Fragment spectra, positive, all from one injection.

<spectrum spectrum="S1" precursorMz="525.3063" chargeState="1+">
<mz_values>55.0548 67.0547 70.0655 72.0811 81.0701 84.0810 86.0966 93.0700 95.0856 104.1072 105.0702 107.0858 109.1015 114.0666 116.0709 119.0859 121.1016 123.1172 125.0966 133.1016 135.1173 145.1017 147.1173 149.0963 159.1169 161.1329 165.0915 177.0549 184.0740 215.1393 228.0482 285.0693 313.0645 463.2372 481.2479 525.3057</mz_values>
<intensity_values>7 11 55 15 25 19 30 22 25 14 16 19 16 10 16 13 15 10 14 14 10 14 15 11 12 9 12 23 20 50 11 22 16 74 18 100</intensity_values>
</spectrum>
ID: Fragments with one fitting formula: 161.1329 C12H17+, 159.1169 C12H15+, 149.0963 C10H13O+, 147.1173 C11H15+, 145.1017 C11H13+, 135.1173 C10H15+, 133.1016 C10H13+, 125.0966 C8H13O+, 123.1172 C9H15+, 121.1016 C9H13+, 119.0859 C9H11+, 116.0709 C5H10NO2+, 114.0666 C4H8N3O+, 109.1015 C8H13+, 107.0858 C8H11+, 105.0702 C8H9+, 104.1072 C5H14NO+, 95.0856 C7H11+, 93.0700 C7H9+, 86.0966 C5H12N+, 84.0810 C5H10N+, 81.0701 C6H9+, 72.0811 C4H10N+, 70.0655 C4H8N+, 67.0547 C5H7+, 55.0548 C4H7+. Retention 4.0 min.

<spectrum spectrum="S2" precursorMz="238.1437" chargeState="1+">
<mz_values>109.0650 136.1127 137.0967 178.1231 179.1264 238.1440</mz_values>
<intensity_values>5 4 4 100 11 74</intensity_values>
<ann>"C7H9O+ (C6H11NO2 lost)" "" "" "C11H16NO+ (C2H4O2 lost)" "" "precursor"</ann>
</spectrum>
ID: Likely formula C13H19NO3 ([M+H]+, ion C13H20NO3+). (p = 0.77). Retention 4.0 min.

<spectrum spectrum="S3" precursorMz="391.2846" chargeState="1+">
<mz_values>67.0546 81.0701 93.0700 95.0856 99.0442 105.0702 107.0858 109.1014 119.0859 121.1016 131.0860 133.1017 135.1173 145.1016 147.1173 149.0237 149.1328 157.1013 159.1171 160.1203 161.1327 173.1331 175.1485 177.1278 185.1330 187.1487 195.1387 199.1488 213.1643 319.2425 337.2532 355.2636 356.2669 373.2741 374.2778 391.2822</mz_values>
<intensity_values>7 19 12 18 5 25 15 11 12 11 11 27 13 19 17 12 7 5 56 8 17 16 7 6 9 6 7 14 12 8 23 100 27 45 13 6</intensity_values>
<ann>"C5H7+" "C6H9+" "C7H9+" "C7H11+" "C5H7O2+" "C8H9+" "C8H11+" "C8H13+" "C9H11+" "C9H13+" "C10H11+" "C10H13+" "C10H15+" "C11H13+" "C11H15+" "C8H5O3+" "C11H17+" "C12H13+" "C12H15+" "" "C12H17+" "C13H17+" "C13H19+" "C12H17O+" "C14H17+" "C14H19+" "C12H19O2+ (C12H20O2 lost)" "C15H19+ (C9H20O4 lost)" "C16H21+ (C8H18O4 lost)" "C24H31+ (H8O4 lost)" "C24H33O+ (3 H2O lost)" "C24H35O2+ (2 H2O lost)" "" "C24H37O3+ (H2O lost)" "" "precursor"</ann>
</spectrum>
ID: [M+H-H2O]+ of C24H40O5; probably cholic acid, CC(CCC(=O)O)C1CCC2C3C(O)CC4CC(O)CCC4(C)C3CC(O)C12C or a near isomer. Likely class: Steroids and steroid derivatives. (p = 0.73). Retention 4.0 min.
Candidates, with the chance of each: 0.35 cholic acid, CC(CCC(=O)O)C1CCC2C3C(O)CC4CC(O)CCC4(C)C3CC(O)C12C as [M+H-H2O]+; 0.04 CC(CCC(=O)O)C1CCC2C3CCC4CC(O)CCC4(C)C34OC4CC12C as [M+H]+; 0.04 3beta-Hydroxy-11-oxo-5beta-cholan-24-oic Acid, CC(CCC(=O)O)C1CCC2C3CCC4CC(O)CCC4(C)C3C(=O)CC12C as [M+H]+; 0.04 CC(CCC(=O)O)C1CCC2C3C(O)CC4CC(O)CCC4(C)C3C(O)CC12C as [M+H-H2O]+; 0.04 3alpha,12alpha,15alpha-Trihydroxy-5beta-cholan-24-oic Acid, CC(CCC(=O)O)C1CC(O)C2C3CCC4CC(O)CCC4(C)C3CC(O)C12C as [M+H-H2O]+; 0.49 not listed

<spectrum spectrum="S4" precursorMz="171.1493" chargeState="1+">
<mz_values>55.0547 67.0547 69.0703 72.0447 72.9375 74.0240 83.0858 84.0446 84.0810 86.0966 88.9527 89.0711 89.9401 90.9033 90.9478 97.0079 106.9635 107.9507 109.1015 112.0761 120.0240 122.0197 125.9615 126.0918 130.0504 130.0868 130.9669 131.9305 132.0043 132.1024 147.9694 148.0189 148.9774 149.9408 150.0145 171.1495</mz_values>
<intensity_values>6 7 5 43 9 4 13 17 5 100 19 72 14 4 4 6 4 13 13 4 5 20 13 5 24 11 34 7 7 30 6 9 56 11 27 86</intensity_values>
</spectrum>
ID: Tentatively 3-Cyclohexyl-1,1-dimethylurea, CN(C)C(=O)NC1CCCCC1 or a related isomer (C9H18N2O, [M+H]+). Retention 4.0 min.

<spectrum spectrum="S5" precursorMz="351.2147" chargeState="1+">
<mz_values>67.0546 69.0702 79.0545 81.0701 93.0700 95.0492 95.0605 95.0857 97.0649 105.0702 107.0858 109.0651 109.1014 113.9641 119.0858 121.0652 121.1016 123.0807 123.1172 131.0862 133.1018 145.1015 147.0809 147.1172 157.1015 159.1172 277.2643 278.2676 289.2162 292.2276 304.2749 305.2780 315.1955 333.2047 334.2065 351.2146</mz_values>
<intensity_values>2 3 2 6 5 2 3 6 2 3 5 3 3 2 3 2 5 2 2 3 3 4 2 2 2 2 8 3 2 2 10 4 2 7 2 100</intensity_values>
<ann>"C5H7+" "C5H9+" "C6H7+" "C6H9+" "C7H9+" "C6H7O+" "" "C7H11+" "C6H9O+" "C8H9+" "C8H11+" "C7H9O+" "C8H13+" "" "C9H11+" "C8H9O+" "C9H13+" "C8H11O+" "C9H15+" "C10H11+" "C10H13+" "C11H13+" "C10H11O+" "C11H15+" "C12H13+ (C6H19NaO5 lost)" "C12H15+ (C6H17NaO5 lost)" "" "" "" "" "" "" "" "C18H30NaO4+ (H2O lost)" "" "precursor"</ann>
</spectrum>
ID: Tentative composition C18H32NaO5+. This ion alone may not settle the call. (p = 0.63). Retention 4.0 min.

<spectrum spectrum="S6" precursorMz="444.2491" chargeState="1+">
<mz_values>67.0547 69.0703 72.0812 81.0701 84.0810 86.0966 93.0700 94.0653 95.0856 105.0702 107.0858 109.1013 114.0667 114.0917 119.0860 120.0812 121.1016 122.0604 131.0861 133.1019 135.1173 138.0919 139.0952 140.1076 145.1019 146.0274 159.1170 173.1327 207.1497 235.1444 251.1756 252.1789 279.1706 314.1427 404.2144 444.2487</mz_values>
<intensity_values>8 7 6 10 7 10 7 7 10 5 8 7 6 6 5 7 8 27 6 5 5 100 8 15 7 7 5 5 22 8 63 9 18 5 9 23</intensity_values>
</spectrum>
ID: Fragments with one fitting formula: 145.1019 C11H13+, 140.1076 C8H14NO+, 138.0919 C8H12NO+, 135.1173 C10H15+, 133.1019 C10H13+, 131.0861 C10H11+, 122.0604 C7H8NO+, 121.1016 C9H13+, 120.0812 C8H10N+, 114.0917 C6H12NO+, 114.0667 C4H8N3O+, 109.1013 C8H13+, 107.0858 C8H11+, 95.0856 C7H11+, 94.0653 C6H8N+, 93.0700 C7H9+, 86.0966 C5H12N+, 84.0810 C5H10N+, 81.0701 C6H9+, 72.0812 C4H10N+, 69.0703 C5H9+, 67.0547 C5H7+. Formula candidates: C24H34N3O5+ (88% of fragment height). Retention 4.1 min.

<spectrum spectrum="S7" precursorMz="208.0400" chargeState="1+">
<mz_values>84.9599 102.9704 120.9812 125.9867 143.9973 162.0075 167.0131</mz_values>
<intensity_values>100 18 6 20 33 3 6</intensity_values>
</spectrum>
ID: Probably not a sample metabolite as such: calcium adduct ion, CaC7H10N3O2+. (p = 0.80). Retention 4.1 min.

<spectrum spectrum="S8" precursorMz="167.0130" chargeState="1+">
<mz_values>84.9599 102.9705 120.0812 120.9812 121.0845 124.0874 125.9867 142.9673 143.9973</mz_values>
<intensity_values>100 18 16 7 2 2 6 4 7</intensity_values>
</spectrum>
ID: Probably not a sample metabolite as such: calcium adduct ion, CaC5H7N2O2+. (p = 0.86). Retention 4.1 min.

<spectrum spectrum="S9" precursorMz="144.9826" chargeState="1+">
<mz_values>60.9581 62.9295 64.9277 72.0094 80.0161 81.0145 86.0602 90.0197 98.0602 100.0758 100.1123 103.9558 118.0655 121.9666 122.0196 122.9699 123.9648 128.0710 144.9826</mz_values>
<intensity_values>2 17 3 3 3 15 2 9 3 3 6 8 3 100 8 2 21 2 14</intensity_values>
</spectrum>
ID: Reads as inorganic or metal-containing ion. (p = 0.80). Retention 4.1 min.

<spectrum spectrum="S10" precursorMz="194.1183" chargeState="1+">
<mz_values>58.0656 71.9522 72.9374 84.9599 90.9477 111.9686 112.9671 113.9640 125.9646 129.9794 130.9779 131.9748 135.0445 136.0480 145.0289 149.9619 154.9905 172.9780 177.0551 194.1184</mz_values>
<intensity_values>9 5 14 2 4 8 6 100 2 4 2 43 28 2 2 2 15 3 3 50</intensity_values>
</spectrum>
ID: Tentative composition C11H16NO2+. This scan alone may not settle the call. Some main peaks are unassigned, so the spectrum may be mixed. Retention 4.1 min.

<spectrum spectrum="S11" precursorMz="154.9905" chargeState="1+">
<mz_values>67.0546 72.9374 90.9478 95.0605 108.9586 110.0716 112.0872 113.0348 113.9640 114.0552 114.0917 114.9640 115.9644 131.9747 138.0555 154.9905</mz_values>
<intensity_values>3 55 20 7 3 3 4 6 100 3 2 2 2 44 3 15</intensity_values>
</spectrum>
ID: Reads as inorganic or metal-containing ion. (p = 0.80). Retention 4.1 min.

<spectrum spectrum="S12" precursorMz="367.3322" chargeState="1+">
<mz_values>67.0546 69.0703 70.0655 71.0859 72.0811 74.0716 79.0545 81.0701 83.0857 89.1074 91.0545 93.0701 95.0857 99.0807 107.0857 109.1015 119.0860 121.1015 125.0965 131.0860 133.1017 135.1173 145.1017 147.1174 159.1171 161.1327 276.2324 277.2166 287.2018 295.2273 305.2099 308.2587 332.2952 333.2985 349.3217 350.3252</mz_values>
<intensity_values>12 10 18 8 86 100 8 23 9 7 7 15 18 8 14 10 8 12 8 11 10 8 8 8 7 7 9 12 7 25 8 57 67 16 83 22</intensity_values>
<ann>"C5H7+" "C5H9+" "C4H8N+" "C5H11+" "C4H10N+" "" "C6H7+" "C6H9+" "C6H11+" "C4H13N2+" "C7H7+" "C7H9+" "C7H11+" "C6H11O+" "C8H11+" "C8H13+" "C9H11+" "C9H13+" "C8H13O+" "C10H11+" "C10H13+" "C10H15+" "C11H13+" "C11H15+" "C12H15+" "C12H17+" "" "" "" "" "" "C19H34NO2+ (C3H9N lost)" "C22H38NO+ (H2O + NH3 lost)" "" "C22H41N2O+ (H2O lost)" ""</ann>
</spectrum>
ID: Composition C22H43N2O2+; not identified further. (p = 1.00). Retention 4.1 min.

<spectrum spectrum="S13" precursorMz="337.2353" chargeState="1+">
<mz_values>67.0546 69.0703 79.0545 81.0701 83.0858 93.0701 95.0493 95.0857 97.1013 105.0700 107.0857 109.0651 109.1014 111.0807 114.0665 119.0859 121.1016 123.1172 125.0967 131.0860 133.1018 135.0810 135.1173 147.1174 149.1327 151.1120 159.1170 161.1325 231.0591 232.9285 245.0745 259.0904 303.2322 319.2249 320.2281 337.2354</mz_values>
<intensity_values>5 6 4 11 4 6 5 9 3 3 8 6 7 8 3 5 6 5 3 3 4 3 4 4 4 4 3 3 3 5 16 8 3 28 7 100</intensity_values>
<ann>"C5H7+" "C5H9+" "C6H7+" "C6H9+" "C6H11+" "C7H9+" "C6H7O+" "C7H11+" "C7H13+" "C8H9+" "C8H11+" "C7H9O+" "C8H13+" "C7H11O+" "" "C9H11+" "C9H13+" "C9H15+" "C8H13O+" "C10H11+" "C10H13+" "C9H11O+" "C10H15+" "C11H15+ (C7H19NaO4 lost)" "C11H17+ (C7H17NaO4 lost)" "C10H15O+ (C8H19NaO3 lost)" "C12H15+ (C6H19NaO4 lost)" "C12H17+ (C6H17NaO4 lost)" "" "" "" "" "" "C18H32NaO3+ (H2O lost)" "" "precursor"</ann>
</spectrum>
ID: Tentative composition C18H34NaO4+. This scan alone may not settle the call. (p = 0.71). Retention 4.2 min.

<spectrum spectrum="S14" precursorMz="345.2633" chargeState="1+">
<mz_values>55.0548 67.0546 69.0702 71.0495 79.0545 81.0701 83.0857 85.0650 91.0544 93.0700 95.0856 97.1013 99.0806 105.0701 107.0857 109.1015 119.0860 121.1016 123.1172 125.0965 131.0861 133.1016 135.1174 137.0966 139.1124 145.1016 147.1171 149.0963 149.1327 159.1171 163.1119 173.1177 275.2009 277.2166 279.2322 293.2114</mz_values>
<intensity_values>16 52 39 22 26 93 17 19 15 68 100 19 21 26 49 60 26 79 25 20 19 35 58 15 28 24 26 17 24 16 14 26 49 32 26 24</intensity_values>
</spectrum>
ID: Fragments with one fitting formula: 173.1177 C9H17O3+, 145.1016 C11H13+, 139.1124 C9H15O+, 137.0966 C9H13O+, 135.1174 C10H15+, 133.1016 C10H13+, 131.0861 C10H11+, 125.0965 C8H13O+, 123.1172 C9H15+, 121.1016 C9H13+, 119.0860 C9H11+, 109.1015 C8H13+, 107.0857 C8H11+, 105.0701 C8H9+, 99.0806 C6H11O+, 97.1013 C7H13+, 95.0856 C7H11+, 93.0700 C7H9+, 91.0544 C7H7+, 85.0650 C5H9O+, 83.0857 C6H11+, 81.0701 C6H9+, 79.0545 C6H7+, 71.0495 C4H7O+, 69.0702 C5H9+, 67.0546 C5H7+, 55.0548 C4H7+. Retention 4.2 min.

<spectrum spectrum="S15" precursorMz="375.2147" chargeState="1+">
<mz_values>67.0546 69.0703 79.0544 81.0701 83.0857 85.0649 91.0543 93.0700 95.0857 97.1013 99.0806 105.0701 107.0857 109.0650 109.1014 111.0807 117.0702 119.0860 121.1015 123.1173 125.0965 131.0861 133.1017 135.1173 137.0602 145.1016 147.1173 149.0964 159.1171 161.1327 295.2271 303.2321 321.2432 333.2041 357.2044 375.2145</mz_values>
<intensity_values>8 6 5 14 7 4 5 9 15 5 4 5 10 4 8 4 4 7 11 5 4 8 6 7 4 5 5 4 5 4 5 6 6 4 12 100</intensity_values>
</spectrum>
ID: Precursor loses H2O to 357.2044, C2H2O to 333.2041. Fragments with one fitting formula: 161.1327 C12H17+, 159.1171 C12H15+, 149.0964 C10H13O+, 147.1173 C11H15+, 145.1016 C11H13+, 137.0602 C8H9O2+, 135.1173 C10H15+, 133.1017 C10H13+, 131.0861 C10H11+, 125.0965 C8H13O+, 123.1173 C9H15+, 121.1015 C9H13+, 119.0860 C9H11+, 117.0702 C9H9+, 111.0807 C7H11O+, 109.1014 C8H13+, 109.0650 C7H9O+, 107.0857 C8H11+, 105.0701 C8H9+, 99.0806 C6H11O+, 97.1013 C7H13+, 95.0857 C7H11+, 93.0700 C7H9+, 91.0543 C7H7+, 85.0649 C5H9O+, 83.0857 C6H11+, 81.0701 C6H9+, 79.0544 C6H7+, 69.0703 C5H9+, 67.0546 C5H7+. Retention 4.2 min.

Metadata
Organism or sample type: Mus musculus
Instrument: Q-Exactive
Material: feces
Genotype: Apoe knockout
Data set: ApoEKO IHC mousegut
